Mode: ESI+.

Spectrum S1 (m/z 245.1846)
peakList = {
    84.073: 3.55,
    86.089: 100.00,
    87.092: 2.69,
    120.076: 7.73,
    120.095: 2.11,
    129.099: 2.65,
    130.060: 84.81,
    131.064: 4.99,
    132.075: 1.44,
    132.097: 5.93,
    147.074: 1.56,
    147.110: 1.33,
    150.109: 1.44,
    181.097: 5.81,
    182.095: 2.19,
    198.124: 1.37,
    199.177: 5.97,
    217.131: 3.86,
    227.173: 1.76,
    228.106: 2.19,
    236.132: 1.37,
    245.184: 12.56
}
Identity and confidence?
Tentative composition C12H25N2O3+. A better scan would help confirm this. Some main peaks are unassigned, so the spectrum may be mixed. It comes off at 1.6 min.

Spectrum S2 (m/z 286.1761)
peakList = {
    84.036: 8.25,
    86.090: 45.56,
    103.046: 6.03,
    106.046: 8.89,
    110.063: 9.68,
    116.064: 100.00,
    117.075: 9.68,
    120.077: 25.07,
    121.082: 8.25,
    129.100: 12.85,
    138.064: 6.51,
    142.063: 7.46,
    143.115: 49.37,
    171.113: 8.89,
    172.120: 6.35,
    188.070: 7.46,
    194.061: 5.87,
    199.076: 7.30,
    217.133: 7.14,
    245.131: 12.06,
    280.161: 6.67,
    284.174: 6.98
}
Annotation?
Tentative composition C13H24N3O4+. A better scan would help confirm this. Some main peaks are unassigned, so the spectrum may be mixed. It comes off at 1.7 min.

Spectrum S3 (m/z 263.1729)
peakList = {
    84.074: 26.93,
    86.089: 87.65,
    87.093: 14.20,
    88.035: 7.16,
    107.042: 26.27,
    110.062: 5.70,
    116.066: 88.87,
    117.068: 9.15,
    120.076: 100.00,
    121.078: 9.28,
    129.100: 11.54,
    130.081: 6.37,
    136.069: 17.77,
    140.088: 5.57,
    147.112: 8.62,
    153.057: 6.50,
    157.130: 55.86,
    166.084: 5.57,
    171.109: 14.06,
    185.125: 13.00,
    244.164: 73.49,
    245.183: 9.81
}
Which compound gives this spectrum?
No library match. No formula scored well. Precursor loses C6H6 to 185.125. Fragments with one fitting formula: 147.112 C6H15N2O2+. It comes off at 1.7 min.

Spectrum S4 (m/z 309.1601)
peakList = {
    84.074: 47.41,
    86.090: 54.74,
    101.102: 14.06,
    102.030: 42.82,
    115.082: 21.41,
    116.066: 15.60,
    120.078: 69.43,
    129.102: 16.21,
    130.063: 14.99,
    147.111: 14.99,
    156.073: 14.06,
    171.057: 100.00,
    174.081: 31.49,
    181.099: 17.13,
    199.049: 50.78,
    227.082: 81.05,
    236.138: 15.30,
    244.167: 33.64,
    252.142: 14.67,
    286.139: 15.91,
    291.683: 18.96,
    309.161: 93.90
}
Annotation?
Tentative composition C19H21N2O2+. Some main peaks are unassigned, so the spectrum may be mixed. It comes off at 1.7 min.

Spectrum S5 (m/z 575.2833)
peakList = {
    110.065: 6.25,
    120.076: (30.47, "C3H10N3O2+"),
    126.051: 5.78,
    195.110: 7.06,
    198.120: 9.37,
    213.122: (13.31, "C10H17N2O3+"),
    214.125: 5.55,
    216.120: 10.24,
    217.132: (21.00, "C13H17N2O+"),
    226.116: 15.97,
    234.106: 9.55,
    245.126: 31.86,
    246.131: 9.37,
    314.138: 5.67,
    314.174: (12.08, "C19H24NO3+"),
    331.163: (37.43, "C18H23N2O4+"),
    332.163: 7.64,
    428.216: (54.44, "C23H30N3O5+"),
    429.216: 9.02,
    470.242: (8.73, "C24H32N5O5+"),
    519.286: 6.82,
    575.284: (100.00, "precursor")
}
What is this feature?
[M+H]+ of C27H38N6O8; probably NC(=O)CCC(NC(=O)C1CCCN1C(=O)C1CCCN1C(=O)C(N)Cc1ccccc1)C(=O)NC(CO)C(=O)O or a near isomer. Likely class: Polypeptides. It comes off at 1.7 min.
Candidates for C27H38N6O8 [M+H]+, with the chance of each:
- 0.70 NC(=O)CCC(NC(=O)C1CCCN1C(=O)C1CCCN1C(=O)C(N)Cc1ccccc1)C(=O)NC(CO)C(=O)O
- 0.30 none of these

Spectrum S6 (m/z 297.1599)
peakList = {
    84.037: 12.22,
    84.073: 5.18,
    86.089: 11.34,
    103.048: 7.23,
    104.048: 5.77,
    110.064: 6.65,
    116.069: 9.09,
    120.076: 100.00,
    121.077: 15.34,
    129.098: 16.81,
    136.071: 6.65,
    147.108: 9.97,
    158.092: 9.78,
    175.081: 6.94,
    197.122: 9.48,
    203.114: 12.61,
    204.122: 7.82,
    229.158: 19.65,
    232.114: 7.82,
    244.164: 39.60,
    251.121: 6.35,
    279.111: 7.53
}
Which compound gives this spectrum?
Likely formula C18H20N2O2 ([M+H]+, ion C18H21N2O2+). Some main peaks are unassigned, so the spectrum may be mixed. It comes off at 1.7 min.

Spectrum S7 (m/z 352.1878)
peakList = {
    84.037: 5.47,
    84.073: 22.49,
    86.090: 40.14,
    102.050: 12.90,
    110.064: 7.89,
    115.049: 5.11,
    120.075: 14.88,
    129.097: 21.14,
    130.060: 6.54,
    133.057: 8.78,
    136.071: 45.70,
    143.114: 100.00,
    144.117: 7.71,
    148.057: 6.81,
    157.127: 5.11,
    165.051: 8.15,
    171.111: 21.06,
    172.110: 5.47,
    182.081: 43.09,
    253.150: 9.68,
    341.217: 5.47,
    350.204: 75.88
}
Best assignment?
Likely formula C17H25N3O5 ([M+H]+, ion C17H26N3O5+). Some main peaks are unassigned, so the spectrum may be mixed. It comes off at 1.7 min.

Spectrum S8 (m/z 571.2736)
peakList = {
    110.066: 41.70,
    120.076: (13.13, "C3H10N3O2+"),
    155.090: 26.93,
    181.094: 9.58,
    185.053: 18.71,
    187.106: 100.00,
    207.123: 12.35,
    213.124: (13.04, "C10H17N2O3+"),
    217.117: (36.16, "C9H17N2O4+"),
    235.117: 26.78,
    249.099: 12.04,
    259.136: 10.23,
    266.124: 23.13,
    268.092: (20.90, "C11H14N3O5+"),
    286.104: (16.66, "C11H16N3O6+"),
    314.171: (49.78, "C14H24N3O5+"),
    331.161: 9.82,
    357.178: 11.36,
    363.178: 19.74,
    367.161: 26.42,
    385.172: 18.85,
    419.720: 15.01
}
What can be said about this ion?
Likely formula C24H38N6O10 ([M+H]+, ion C24H39N6O10+). A better scan would help confirm this. It comes off at 1.8 min.

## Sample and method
Organism listed for the study: Homo sapiens
MS platform: maXis
Material: culture supernatant
Extract: SPE, 100% methanol elution
Method: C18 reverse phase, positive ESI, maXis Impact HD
Setting: aerobic
Medium: tryptic soy broth
Strain: Acinetobacter radioresistens SK82
Study: HMP cultures full set
